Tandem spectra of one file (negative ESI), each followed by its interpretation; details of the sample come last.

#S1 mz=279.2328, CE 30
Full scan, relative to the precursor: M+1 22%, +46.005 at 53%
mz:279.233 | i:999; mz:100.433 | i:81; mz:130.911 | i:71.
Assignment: Best ion formula, uncertain: C18H31O2-. This scan alone may not settle the call. RT = 2.6 min

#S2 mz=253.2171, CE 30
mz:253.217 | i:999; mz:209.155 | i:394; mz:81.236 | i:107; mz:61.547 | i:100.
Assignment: The ion is C16H29O2-. This scan alone may not settle the call. Confidence 0.98. The spectrum may be mixed. RT = 2.5 min

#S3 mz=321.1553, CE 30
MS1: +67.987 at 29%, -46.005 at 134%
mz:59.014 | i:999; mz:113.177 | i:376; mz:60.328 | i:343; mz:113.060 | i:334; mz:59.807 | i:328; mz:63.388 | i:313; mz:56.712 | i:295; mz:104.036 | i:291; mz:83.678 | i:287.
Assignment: Fragments: 113.060 C6H9O2-, 59.014 C2H3O2-. Best ion formula, uncertain: C14H25O8-. Some main peaks are unassigned, so the spectrum may be mixed. RT = 2.6 min

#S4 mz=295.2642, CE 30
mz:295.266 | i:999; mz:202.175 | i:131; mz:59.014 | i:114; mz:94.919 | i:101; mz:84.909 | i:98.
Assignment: Best ion formula, uncertain: C19H35O2-. This scan alone may not settle the call. The spectrum may be mixed. RT = 2.5 min

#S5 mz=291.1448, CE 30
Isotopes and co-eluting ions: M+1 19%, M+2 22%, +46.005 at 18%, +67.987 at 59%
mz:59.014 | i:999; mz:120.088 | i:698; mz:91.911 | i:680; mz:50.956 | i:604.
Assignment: The ion is C13H23O7-. Another ion of the same compound would help confirm this. Some main peaks are unassigned, so the spectrum may be mixed. RT = 2.5 min

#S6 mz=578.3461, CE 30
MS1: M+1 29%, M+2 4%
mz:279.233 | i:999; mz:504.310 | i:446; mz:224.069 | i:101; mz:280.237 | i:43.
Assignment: Probably LPC 18:2, C26H50NO7P, as [M+CH3COO]-. Confidence 0.86. RT = 2.5 min

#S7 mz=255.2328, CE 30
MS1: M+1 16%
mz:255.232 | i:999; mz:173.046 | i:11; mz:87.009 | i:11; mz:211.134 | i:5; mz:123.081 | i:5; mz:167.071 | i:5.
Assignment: Best ion formula, uncertain: C16H31O2-. This scan alone may not settle the call. RT = 2.5 min

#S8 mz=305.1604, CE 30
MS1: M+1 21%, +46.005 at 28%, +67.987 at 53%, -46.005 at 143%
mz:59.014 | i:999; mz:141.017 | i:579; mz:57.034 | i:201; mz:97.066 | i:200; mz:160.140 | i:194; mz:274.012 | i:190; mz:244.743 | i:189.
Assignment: The ion is C14H25O7-. This scan alone may not settle the call. Confidence 0.91. RT = 2.5 min

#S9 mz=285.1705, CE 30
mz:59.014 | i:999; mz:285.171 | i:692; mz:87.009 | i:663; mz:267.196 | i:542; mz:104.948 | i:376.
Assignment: Best ion formula, uncertain: C15H25O5-. Confidence 0.62. The spectrum may be mixed. RT = 2.5 min

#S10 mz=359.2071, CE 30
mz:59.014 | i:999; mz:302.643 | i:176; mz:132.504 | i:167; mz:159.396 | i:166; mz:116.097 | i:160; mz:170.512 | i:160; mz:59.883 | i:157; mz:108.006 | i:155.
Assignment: Best ion formula, uncertain: C18H31O7-. Confidence 0.85. The spectrum may be mixed. RT = 2.5 min

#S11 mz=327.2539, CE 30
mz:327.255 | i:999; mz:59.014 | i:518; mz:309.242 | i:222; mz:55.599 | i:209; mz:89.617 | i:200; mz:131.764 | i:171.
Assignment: The ion is C19H35O4-. The spectrum may be mixed. RT = 2.6 min

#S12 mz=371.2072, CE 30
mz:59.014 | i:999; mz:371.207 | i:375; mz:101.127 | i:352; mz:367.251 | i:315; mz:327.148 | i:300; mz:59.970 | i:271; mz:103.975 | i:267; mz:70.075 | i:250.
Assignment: Best ion formula, uncertain: C19H31O7-. The spectrum may be mixed. RT = 2.5 min

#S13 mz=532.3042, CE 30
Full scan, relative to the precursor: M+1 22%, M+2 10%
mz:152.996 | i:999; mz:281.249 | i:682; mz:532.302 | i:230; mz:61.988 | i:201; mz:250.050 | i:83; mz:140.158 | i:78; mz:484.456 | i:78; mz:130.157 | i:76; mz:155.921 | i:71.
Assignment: Best ion formula, uncertain: C26H47NO8P-. Confidence 0.68. RT = 2.5 min

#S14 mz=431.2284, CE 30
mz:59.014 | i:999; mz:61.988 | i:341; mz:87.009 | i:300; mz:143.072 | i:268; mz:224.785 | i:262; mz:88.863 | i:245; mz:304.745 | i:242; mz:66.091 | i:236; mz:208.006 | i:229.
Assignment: The ion is C21H35O9-. This scan alone may not settle the call. Confidence 0.94. The spectrum may be mixed. RT = 2.6 min

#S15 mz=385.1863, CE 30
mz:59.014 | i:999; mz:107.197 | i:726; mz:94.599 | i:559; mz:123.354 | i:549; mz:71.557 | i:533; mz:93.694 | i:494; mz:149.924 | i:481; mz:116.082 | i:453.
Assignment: The ion is C19H29O8-. This scan alone may not settle the call. Some main peaks are unassigned, so the spectrum may be mixed. The spectrum may be mixed. RT = 2.5 min

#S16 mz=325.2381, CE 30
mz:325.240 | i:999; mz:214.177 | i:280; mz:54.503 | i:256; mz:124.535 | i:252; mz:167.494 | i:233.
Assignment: The ion is C19H33O4-. This scan alone may not settle the call. The spectrum may be mixed. RT = 2.5 min

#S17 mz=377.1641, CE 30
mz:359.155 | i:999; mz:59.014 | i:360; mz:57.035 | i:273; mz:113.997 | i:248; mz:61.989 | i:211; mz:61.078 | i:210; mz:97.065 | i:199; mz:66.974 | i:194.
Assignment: Mass differences fit H2O to 359.155. The spectrum may be mixed. RT = 2.6 min

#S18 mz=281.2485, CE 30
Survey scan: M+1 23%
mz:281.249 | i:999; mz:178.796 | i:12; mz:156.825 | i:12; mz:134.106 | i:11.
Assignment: Best ion formula, uncertain: C18H33O2-. RT = 2.5 min

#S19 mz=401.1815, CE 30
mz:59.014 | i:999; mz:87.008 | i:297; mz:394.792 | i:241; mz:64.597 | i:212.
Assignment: Best ion formula, uncertain: C19H29O9-. This scan alone may not settle the call. Confidence 0.75. The spectrum may be mixed. RT = 2.6 min

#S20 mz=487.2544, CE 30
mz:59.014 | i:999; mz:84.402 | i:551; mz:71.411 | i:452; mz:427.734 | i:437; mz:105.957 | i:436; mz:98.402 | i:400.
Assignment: Best ion formula, uncertain: C24H39O10-. Some main peaks are unassigned, so the spectrum may be mixed. The spectrum may be mixed. RT = 2.5 min

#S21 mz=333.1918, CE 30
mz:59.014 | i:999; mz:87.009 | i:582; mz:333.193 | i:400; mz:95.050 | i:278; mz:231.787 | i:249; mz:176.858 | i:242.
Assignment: Best ion formula, uncertain: C16H29O7-. Confidence 0.81. The spectrum may be mixed. RT = 2.6 min

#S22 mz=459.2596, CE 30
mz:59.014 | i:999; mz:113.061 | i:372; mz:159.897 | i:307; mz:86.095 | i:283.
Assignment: Best ion formula, uncertain: C23H39O9-. Confidence 0.77. The spectrum may be mixed. RT = 2.5 min

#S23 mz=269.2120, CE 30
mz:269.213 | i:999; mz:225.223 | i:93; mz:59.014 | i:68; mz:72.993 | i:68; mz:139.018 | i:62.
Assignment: Mass differences fit CO2 to 225.223. The ion is C16H29O3-. The spectrum may be mixed. RT = 2.6 min

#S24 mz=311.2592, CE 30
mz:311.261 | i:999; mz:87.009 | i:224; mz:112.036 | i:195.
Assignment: Best ion formula, uncertain: C19H35O3-. Another ion of the same compound would help confirm this. Confidence 0.65. The spectrum may be mixed. RT = 2.6 min

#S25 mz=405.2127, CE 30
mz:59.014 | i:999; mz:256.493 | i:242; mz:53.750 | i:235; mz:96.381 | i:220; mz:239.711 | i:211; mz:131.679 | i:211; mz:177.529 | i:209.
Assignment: Best ion formula, uncertain: C19H33O9-. This scan alone may not settle the call. The spectrum may be mixed. RT = 2.5 min

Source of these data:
Species: Caenorhabditis elegans
MS platform: Thermo Orbitrap ID-X Tribrid
Study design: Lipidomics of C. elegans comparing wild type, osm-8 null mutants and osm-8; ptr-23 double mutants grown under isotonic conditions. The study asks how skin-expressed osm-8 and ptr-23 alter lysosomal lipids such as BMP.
Run details: time: day 1 adult; method: negative mode lipidomics, C18; genotype: osm-8(dr170) mutant; medium: NGM plates with OP50, 51 mM NaCl; material: whole worms (day 1 adults)
Data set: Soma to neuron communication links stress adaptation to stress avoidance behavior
